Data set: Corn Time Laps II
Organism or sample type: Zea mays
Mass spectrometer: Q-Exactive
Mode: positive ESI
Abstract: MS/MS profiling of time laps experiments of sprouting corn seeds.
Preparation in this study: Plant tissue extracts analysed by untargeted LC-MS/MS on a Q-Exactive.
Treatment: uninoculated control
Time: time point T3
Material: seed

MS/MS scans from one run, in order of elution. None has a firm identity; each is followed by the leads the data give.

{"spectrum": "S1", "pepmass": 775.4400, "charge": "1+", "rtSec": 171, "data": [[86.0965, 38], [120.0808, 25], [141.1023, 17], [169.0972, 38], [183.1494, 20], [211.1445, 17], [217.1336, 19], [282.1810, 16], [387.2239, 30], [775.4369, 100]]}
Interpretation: By mass alone: 169.0972 C8H13N2O2+, 141.1023 C7H13N2O+, 120.0808 C8H10N+, 86.0965 C5H12N+. No formula scored well. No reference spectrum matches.

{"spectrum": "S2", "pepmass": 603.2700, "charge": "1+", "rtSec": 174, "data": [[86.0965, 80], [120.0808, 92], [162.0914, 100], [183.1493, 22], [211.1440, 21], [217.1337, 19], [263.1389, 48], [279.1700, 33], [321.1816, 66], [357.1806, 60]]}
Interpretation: By mass alone: 120.0808 C8H10N+, 86.0965 C5H12N+. Tentative formulas, best first: C34H39N2O8+, score 0.09. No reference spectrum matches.

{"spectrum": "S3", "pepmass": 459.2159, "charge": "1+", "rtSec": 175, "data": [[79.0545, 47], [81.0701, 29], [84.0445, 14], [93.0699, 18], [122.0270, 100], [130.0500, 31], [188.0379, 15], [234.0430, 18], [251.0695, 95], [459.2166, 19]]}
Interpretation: By mass alone: 130.0500 C5H8NO3+, 93.0699 C7H9+, 84.0445 C4H6NO+, 81.0701 C6H9+, 79.0545 C6H7+. Tentative formulas, best first: C21H35N2O7S+, score 0.34. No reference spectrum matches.
